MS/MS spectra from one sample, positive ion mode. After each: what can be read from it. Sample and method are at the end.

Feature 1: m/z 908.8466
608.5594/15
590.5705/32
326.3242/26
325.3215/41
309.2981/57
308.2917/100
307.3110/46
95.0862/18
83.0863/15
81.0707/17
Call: Fragments with one fitting formula: 95.0862 C7H11+, 83.0863 C6H11+, 81.0707 C6H9+. Retention time: 33.3 min.

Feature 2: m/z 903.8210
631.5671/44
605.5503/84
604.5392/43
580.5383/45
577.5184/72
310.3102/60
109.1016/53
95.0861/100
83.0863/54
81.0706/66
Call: Best ion formula, uncertain: C57H108NO6+. Retention time: 33.3 min.

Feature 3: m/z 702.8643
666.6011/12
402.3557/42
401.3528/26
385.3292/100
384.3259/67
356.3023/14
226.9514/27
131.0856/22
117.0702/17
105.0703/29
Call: Fragments with one fitting formula: 131.0856 C10H11+, 117.0702 C9H9+, 105.0703 C8H9+. Retention time: 33.4 min.

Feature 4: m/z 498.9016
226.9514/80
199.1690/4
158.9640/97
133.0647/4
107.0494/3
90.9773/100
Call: Likely salt cluster ion: C7H3O10F6Na6+. (p = 0.96). Retention time: 33.4 min.

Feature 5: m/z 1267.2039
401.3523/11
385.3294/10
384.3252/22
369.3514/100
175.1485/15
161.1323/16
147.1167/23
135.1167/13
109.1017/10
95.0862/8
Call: Best ion formula, uncertain: C86H156NO4+. This ion alone may not settle the call. Retention time: 33.4 min.

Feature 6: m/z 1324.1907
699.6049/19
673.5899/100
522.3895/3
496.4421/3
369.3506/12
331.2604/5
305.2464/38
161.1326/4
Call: Best ion formula, uncertain: C90H156NaO4+. This ion alone may not settle the call. Some main peaks are unassigned, so the spectrum may be mixed. Retention time: 33.4 min.

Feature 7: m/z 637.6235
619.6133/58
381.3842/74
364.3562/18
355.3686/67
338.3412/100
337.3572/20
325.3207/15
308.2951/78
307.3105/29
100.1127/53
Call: Fragments with one fitting formula: 100.1127 C6H14N+. Retention time: 33.4 min.

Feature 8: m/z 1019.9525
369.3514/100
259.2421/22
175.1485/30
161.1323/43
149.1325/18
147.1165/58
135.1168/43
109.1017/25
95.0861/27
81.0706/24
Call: Fragments with one fitting formula: 109.1017 C8H13+, 95.0861 C7H11+, 81.0706 C6H9+. Retention time: 33.4 min.

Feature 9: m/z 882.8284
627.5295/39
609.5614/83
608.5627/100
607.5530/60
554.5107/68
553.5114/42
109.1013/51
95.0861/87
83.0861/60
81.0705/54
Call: Fragments with one fitting formula: 109.1013 C8H13+, 95.0861 C7H11+, 83.0861 C6H11+, 81.0705 C6H9+. Retention time: 33.5 min.

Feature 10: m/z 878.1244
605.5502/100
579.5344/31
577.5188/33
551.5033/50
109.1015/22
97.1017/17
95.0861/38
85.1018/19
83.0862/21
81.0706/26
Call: Fragments with one fitting formula: 109.1015 C8H13+, 97.1017 C7H13+, 95.0861 C7H11+, 85.1018 C6H13+, 83.0862 C6H11+, 81.0706 C6H9+. Retention time: 33.5 min.

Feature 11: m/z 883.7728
883.7717/100 = C55H104NaO6+ precursor
627.5307/12
605.5494/11 = C37H74NaO4+
601.5184/6 = C37H70NaO4+
599.5002/9
579.5324/5
577.5196/5
573.4873/5 = C35H66NaO4+
95.0860/7 = C7H11+
81.0706/5 = C6H9+
Call: Composition C55H104NaO6+; not identified further. Likely class: Glycerolipids. (p = 0.96). Retention time: 33.5 min.

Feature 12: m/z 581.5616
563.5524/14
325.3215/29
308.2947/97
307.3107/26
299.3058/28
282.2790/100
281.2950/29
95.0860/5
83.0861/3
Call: Ion C36H73N2O3+, likely [M+H]+ of C36H72N2O3; structure open. Retention time: 33.6 min.

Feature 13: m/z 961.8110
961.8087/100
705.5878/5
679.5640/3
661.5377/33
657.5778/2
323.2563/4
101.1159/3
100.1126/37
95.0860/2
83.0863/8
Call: Fragments with one fitting formula: 100.1126 C6H14N+, 83.0863 C6H11+. Retention time: 33.6 min.

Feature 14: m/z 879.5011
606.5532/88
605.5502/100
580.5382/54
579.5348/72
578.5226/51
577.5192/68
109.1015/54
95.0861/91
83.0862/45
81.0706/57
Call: Fragments with one fitting formula: 109.1015 C8H13+, 95.0861 C7H11+, 83.0862 C6H11+, 81.0706 C6H9+. Retention time: 33.6 min.

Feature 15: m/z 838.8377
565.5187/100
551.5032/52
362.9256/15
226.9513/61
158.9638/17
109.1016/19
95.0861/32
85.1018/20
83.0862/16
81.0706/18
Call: Likely salt cluster ion: C12O12F18Na7+. This scan alone may not settle the call. (p = 0.80). Retention time: 33.6 min.

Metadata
Organism or sample type: Homo sapiens
Instrument: Exactive (Thermo Scientific)
Sample metadata: strain: HepG2; extract: chloroform/methanol; treatment: palmitate; material: hepatoma cells
Data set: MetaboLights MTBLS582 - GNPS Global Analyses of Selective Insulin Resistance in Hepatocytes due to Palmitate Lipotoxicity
